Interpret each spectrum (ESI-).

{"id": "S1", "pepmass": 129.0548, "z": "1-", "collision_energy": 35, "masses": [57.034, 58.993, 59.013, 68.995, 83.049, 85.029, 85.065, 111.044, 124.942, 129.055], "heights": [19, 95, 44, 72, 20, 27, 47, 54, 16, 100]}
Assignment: Best ion formula, uncertain: C6H9O3-. The spectrum may be mixed. Retention 23.4 min.

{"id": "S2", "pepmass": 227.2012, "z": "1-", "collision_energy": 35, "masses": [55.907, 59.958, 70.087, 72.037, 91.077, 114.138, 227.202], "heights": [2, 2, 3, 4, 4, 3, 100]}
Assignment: Best ion formula, uncertain: C14H27O2-. The spectrum may be mixed. Retention 23.6 min.

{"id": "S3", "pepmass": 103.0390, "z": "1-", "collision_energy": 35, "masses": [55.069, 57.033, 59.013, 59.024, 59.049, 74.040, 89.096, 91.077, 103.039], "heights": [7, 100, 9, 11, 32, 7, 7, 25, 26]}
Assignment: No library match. Formula candidates: C4H7O3- 0.75. Under C4H7O3-: fragment formulas: 59.049 C3H7O-, 59.013 C2H3O2-, 57.033 C3H5O-. Mass differences fit CO2 to 59.049, CH2O2 to 57.033. Retention 22.9 min.

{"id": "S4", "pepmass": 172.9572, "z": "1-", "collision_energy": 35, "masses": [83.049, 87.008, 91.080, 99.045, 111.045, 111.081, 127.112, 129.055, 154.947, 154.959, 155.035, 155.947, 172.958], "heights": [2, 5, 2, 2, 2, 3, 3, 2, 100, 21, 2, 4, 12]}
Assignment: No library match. Formula candidates: C7H3Cl2O- 0.24. Mass differences fit H2O to 154.947. Retention 24.5 min.

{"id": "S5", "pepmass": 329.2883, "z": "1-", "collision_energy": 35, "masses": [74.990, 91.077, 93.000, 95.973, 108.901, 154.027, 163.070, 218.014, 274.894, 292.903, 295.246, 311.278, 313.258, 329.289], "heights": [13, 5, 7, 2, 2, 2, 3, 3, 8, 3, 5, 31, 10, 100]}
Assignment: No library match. Formula candidates: C20H41OS- 0.29. Mass differences fit H2O to 311.278. Small ions: 91.077 C4H11O2-. Retention 23.3 min.

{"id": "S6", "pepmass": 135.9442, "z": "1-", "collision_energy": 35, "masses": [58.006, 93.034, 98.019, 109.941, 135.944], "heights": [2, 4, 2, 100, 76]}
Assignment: Likely inorganic or metal-containing ion. Retention 23.2 min.

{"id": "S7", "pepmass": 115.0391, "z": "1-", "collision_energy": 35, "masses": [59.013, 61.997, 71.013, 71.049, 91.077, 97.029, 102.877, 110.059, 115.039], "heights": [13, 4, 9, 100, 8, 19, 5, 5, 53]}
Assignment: C5H7O3-; most likely C5H8O3 as [M-H]-. No structure assigned. The spectrum may be mixed. Retention 23.8 min.
Possible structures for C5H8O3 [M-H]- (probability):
  5-oxopentanoate, O=CCCCC(=O)O (18%)
  Levulinic acid, CC(=O)CCC(=O)O (7%)
  4-hydroxypent-2-enoic acid, CC(O)C=CC(=O)O (6%)
  2-Methylacetoacetic acid, CC(=O)C(C)C(=O)O (4%)
  5-hydroxypent-4-enoic acid, O=C(O)CCC=CO (in silico) (3%)
  none of these (62%)
Peak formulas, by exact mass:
  59.013 C2H3O2- loss of C3H4O
  71.013 C3H3O2- loss of C2H4O
  71.049 C4H7O- loss of CO2
  97.029 C5H5O2- loss of H2O
  115.039 C5H7O3- precursor

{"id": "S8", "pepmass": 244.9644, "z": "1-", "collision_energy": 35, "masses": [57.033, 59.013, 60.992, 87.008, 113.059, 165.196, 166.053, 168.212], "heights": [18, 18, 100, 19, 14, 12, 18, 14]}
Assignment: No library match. Formula candidates: C4H7O8P2- 0.10. Retention 23.4 min.

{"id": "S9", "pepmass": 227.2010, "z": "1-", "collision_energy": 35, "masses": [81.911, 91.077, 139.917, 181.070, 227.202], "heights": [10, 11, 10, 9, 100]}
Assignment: Best ion formula, uncertain: C14H27O2-. Retention 22.8 min.

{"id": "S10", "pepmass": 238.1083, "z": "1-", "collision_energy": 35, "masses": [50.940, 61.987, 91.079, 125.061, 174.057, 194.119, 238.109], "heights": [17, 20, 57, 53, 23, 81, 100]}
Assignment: Best ion formula, uncertain: C12H16NO4-. Retention 23.7 min.
Peak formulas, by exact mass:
  125.061 C7H9O2- loss of C5H7NO2
  174.057 C10H8NO2- loss of C2H8O2
  194.119 C11H16NO2- loss of CO2
  238.109 C12H16NO4- precursor

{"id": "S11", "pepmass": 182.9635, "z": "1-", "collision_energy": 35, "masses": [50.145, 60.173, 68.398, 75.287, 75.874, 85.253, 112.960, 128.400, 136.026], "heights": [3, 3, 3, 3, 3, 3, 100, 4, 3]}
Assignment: Best ion formula, uncertain: C3HClF5O-. Retention 23.0 min.
Peak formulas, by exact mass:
  112.960 C2ClF2O- loss of CHF3

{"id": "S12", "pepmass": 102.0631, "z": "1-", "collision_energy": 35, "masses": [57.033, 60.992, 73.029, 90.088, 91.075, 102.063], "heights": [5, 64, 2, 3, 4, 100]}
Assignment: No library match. Formula: undetermined. Retention 24.0 min.

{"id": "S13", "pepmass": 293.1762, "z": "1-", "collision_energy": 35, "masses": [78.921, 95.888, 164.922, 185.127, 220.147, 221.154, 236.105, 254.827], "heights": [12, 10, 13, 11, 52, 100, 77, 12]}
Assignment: [M-H]- of C17H26O4; a weak lead is CC(C)(C)C1=CC(O)(CCC(=O)O)C=C(C(C)(C)C)C1=O or something close to it. Retention 22.7 min.
Possible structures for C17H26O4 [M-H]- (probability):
  CC(C)(C)C1=CC(O)(CCC(=O)O)C=C(C(C)(C)C)C1=O (33%)
  2-(3,5-ditert-butyl-4-hydroxyphenoxy)propanoic acid, CC(Oc1cc(C(C)(C)C)c(O)c(C(C)(C)C)c1)C(=O)O (10%)
  none of these (57%)
Peak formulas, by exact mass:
  221.154 C14H21O2- loss of C3H4O2

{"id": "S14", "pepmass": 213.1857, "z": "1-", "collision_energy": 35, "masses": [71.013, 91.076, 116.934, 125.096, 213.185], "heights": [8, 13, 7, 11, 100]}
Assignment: C13H25O2-; most likely C13H26O2 as [M-H]-. No structure assigned. The spectrum may be mixed. Retention 24.2 min.
Possible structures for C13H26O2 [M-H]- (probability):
  Decanal propyleneglycol acetal, CCCCCCCCCC1OCC(C)O1 (34%)
  none of these (66%)
Peak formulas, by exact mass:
  71.013 C3H3O2- loss of C10H22
  91.076 C4H11O2- loss of C9H14
  125.096 C8H13O- loss of C5H12O
  213.185 C13H25O2- precursor

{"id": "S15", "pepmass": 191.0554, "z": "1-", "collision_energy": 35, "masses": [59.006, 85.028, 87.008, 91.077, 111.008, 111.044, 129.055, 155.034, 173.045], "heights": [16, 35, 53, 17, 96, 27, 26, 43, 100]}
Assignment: Best ion formula, uncertain: C7H11O6-. Retention 23.0 min.
Peak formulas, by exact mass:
  85.028 C4H5O2- loss of C3H6O4
  87.008 C3H3O3- loss of C4H8O3
  91.077 C4H11O2- loss of C3O4
  111.008 C5H3O3- loss of C2H8O3
  111.044 C6H7O2- loss of CH4O4
  129.055 C6H9O3- loss of CH2O3
  155.034 C7H7O4- loss of 2 H2O
  173.045 C7H9O5- loss of H2O

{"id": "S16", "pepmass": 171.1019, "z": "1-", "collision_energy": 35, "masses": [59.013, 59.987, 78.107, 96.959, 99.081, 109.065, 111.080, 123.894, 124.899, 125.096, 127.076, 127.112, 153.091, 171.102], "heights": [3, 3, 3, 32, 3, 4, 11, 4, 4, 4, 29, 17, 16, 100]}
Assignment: Best ion formula, uncertain: C9H15O3-. The spectrum may be mixed. Retention 24.3 min.
Peak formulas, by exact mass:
  59.013 C2H3O2- loss of C7H12O
  99.081 C6H11O- loss of C3H4O2
  109.065 C7H9O- loss of C2H6O2
  111.080 C7H11O- loss of C2H4O2
  125.096 C8H13O- loss of CH2O2
  127.076 C7H11O2- loss of C2H4O
  127.112 C8H15O- loss of CO2
  153.091 C9H13O2- loss of H2O
  171.102 C9H15O3- precursor

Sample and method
Source: Mus musculus
Mass spectrometer: Thermo Q Exactive Orbitrap
Material: primary NK cells from spleen
Treatment: IL-2 and IL-15 stimulation
Study: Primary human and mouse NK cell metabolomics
